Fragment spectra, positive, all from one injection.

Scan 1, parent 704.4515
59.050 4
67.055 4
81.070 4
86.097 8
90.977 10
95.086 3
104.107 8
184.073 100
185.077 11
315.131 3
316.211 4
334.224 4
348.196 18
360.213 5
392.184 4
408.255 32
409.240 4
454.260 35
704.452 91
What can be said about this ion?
By mass alone: 104.107 C5H14NO+, 86.097 C5H12N+. Formula: undetermined. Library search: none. RT = 56.5 min

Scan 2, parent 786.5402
55.055 15 C4H7+
57.034 4
57.071 11 C4H9+
59.050 4 C3H7O+
67.055 34 C5H7+
69.071 31 C5H9+
71.074 5
79.055 10 C6H7+
81.070 48 C6H9+
83.086 30 C6H11+
86.097 100 C5H12N+
90.977 4
93.070 6 C7H9+
95.086 44 C7H11+
97.102 20 C7H13+
104.107 14 C5H14NO+
107.086 5 C8H11+
109.102 34 C8H13+
111.117 4 C8H15+
121.101 14 C9H13+
123.117 16 C9H15+
125.000 5
135.117 5 C10H15+
146.982 98 C2H5NaO4P+
149.132 5
184.073 52
476.311 14 C22H48NNaO6P+
498.299 5 C26H45NO6P+
500.316 18 C26H47NO6P+
545.455 16 C33H62NaO4+
547.463 3
558.485 10
581.490 5
603.475 28
604.474 4
727.463 16
Annotation?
Best ion formula, uncertain: C44H78NNaO7P+. RT = 56.7 min

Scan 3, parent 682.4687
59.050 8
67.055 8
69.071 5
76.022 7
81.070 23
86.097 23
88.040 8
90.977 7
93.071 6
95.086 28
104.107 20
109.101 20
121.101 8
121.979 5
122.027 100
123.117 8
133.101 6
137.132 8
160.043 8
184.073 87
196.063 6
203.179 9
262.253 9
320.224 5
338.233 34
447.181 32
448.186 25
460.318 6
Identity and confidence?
By mass alone: 133.101 C10H13+, 123.117 C9H15+, 121.101 C9H13+, 109.101 C8H13+, 104.107 C5H14NO+, 95.086 C7H11+, 88.040 C3H6NO2+, 86.097 C5H12N+, 81.070 C6H9+, 69.071 C5H9+, 67.055 C5H7+, 59.050 C3H7O+. Commonly read as 104.107 (choline), though other structures fit. Ranked ion formulas (unconfirmed): C38H68NO7S+, score 0.19. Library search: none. RT = 56.8 min

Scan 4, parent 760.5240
55.055 12 C4H7+
57.034 5 C3H5O+
57.071 18 C4H9+
67.055 7 C5H7+
69.071 40 C5H9+
71.074 6
71.086 12 C5H11+
81.070 11 C6H9+
83.086 41 C6H11+
85.102 6 C6H13+
86.097 66 C5H12N+
95.086 12 C7H11+
97.102 38 C7H13+
109.101 7 C8H13+
111.117 18 C8H15+
121.101 4
123.117 5 C9H15+
125.133 4 C9H17+
146.982 100 C2H5NaO4P+
184.073 7
356.156 4
476.314 4 C24H47NO6P+
555.476 18 C35H64NaO3+
577.459 77
578.464 11
701.451 30
702.456 4
What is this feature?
Likely formula C42H76NO7P ([M+Na]+, ion C42H76NNaO7P+). Class: Glycerophospholipids. RT = 56.4 min

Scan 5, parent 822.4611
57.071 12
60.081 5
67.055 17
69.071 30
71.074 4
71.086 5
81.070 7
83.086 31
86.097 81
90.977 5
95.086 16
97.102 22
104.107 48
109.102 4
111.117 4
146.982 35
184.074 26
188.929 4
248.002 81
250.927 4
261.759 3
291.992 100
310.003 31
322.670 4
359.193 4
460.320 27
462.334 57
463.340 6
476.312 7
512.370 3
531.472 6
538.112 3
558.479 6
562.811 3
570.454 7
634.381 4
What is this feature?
By mass alone: 104.107 C5H14NO+, 97.102 C7H13+, 95.086 C7H11+, 86.097 C5H12N+, 83.086 C6H11+, 81.070 C6H9+, 71.086 C5H11+, 67.055 C5H7+, 57.071 C4H9+. Commonly read as 104.107 (choline), though other structures fit. Formula: undetermined. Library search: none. RT = 56.6 min

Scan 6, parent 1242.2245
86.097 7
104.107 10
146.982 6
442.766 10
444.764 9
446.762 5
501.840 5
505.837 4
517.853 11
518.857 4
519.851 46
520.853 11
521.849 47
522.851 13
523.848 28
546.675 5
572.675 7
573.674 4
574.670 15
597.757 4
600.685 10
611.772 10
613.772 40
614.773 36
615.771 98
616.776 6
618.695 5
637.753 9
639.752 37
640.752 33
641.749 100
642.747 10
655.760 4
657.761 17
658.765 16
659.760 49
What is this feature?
By mass alone: 104.107 C5H14NO+, 86.097 C5H12N+. Formula: undetermined. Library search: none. RT = 56.8 min

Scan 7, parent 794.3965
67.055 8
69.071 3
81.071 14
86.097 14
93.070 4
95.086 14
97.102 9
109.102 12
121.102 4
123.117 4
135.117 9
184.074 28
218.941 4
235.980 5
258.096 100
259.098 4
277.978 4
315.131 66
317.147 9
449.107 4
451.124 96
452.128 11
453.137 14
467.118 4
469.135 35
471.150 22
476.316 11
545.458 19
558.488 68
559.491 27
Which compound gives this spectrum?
By mass alone: 135.117 C10H15+, 109.102 C8H13+, 97.102 C7H13+, 95.086 C7H11+. Formula: undetermined. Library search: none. RT = 56.1 min

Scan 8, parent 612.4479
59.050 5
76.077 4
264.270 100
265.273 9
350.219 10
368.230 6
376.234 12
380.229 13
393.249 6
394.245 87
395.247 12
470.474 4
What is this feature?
Ranked ion formulas (unconfirmed): C34H62NO8+, score 0.47. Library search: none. RT = 56.1 min

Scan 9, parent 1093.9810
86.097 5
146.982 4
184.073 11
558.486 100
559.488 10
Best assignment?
Best ion formula, uncertain: C68H130N2NaO6+. Another ion of the same compound would help confirm this. Some main peaks are unassigned, so the spectrum may be mixed. RT = 56.8 min

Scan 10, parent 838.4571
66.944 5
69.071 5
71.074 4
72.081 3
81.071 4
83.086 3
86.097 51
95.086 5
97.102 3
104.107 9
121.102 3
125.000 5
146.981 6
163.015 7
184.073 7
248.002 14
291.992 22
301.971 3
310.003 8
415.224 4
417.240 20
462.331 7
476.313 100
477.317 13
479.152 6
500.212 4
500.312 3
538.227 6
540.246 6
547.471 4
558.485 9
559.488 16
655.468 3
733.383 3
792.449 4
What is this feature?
By mass alone: 104.107 C5H14NO+, 86.097 C5H12N+, 69.071 C5H9+. Formula: undetermined. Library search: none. RT = 56.5 min

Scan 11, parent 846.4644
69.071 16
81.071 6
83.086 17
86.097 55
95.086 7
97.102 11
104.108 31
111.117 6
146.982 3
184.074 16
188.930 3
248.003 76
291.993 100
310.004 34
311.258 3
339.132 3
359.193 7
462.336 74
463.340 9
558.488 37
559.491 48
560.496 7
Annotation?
By mass alone: 111.117 C8H15+, 104.108 C5H14NO+, 95.086 C7H11+, 83.086 C6H11+. Commonly read as 104.108 (choline), though other structures fit. Formula: undetermined. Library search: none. RT = 56.2 min

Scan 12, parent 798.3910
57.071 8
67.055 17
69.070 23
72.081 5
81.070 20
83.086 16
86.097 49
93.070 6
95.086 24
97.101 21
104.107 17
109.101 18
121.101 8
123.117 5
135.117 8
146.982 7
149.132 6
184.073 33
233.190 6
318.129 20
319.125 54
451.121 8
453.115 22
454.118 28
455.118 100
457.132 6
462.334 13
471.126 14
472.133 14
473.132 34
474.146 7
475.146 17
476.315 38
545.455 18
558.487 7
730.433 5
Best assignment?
By mass alone: 135.117 C10H15+, 121.101 C9H13+, 109.101 C8H13+, 104.107 C5H14NO+, 97.101 C7H13+, 95.086 C7H11+, 93.070 C7H9+, 86.097 C5H12N+, 83.086 C6H11+, 81.070 C6H9+, 69.070 C5H9+, 67.055 C5H7+. Commonly read as 104.107 (choline), though other structures fit. Formula: undetermined. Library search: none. RT = 56.7 min

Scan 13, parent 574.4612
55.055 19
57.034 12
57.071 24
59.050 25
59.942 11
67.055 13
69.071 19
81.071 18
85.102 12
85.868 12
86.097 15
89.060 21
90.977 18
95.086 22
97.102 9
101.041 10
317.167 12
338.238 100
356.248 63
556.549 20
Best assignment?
By mass alone: 95.086 C7H11+, 89.060 C4H9O2+, 86.097 C5H12N+, 85.102 C6H13+. Commonly read as 89.060 (polyethylene glycol unit), though other structures fit. Formula: undetermined. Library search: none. RT = 56.2 min

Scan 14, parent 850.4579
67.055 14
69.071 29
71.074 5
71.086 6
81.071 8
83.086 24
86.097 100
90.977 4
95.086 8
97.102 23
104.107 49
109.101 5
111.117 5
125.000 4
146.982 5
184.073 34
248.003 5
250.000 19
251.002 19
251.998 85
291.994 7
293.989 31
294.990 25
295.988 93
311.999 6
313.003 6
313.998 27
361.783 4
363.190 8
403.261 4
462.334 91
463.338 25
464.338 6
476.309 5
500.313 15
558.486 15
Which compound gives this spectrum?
By mass alone: 111.117 C8H15+, 109.101 C8H13+, 104.107 C5H14NO+, 97.102 C7H13+, 95.086 C7H11+, 86.097 C5H12N+, 83.086 C6H11+, 81.071 C6H9+, 71.086 C5H11+, 69.071 C5H9+, 67.055 C5H7+. Commonly read as 104.107 (choline), though other structures fit. Formula: undetermined. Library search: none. RT = 56.4 min

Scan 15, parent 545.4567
55.055 16 C4H7+
57.071 9 C4H9+
67.055 51 C5H7+
69.071 46 C5H9+
71.050 4
71.086 4 C5H11+
79.055 15 C6H7+
81.070 85 C6H9+
83.086 33 C6H11+
85.065 3
93.070 24 C7H9+
95.086 100 C7H11+
97.065 5 C6H9O+
97.102 36 C7H13+
105.070 4 C8H9+
107.086 18 C8H11+
109.101 53 C8H13+
111.081 5 C7H11O+
111.117 6 C8H15+
113.096 5 C7H13O+
119.086 6 C9H11+
121.101 35 C9H13+
123.117 22 C9H15+
125.096 4 C8H13O+
133.101 7 C10H13+
135.117 36 C10H15+
137.132 9 C10H17+
139.112 8 C9H15O+
147.117 5 C11H15+
149.132 13 C11H17+
153.127 4
161.132 4
219.211 6 C16H27+
235.206 5 C16H27O+
237.221 8 C16H29O+
545.456 9 C35H61O4+ (precursor)
Best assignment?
Best ion formula, uncertain: C35H61O4+. RT = 56.5 min

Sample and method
Sample origin: Bathymodiolus childressi
MS platform: Q Exactive
Preparation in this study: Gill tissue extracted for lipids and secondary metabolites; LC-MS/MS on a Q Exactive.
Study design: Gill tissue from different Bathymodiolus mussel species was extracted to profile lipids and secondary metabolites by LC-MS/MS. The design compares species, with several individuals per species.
Material: gill tissue
Title: Bathymodiolus comp
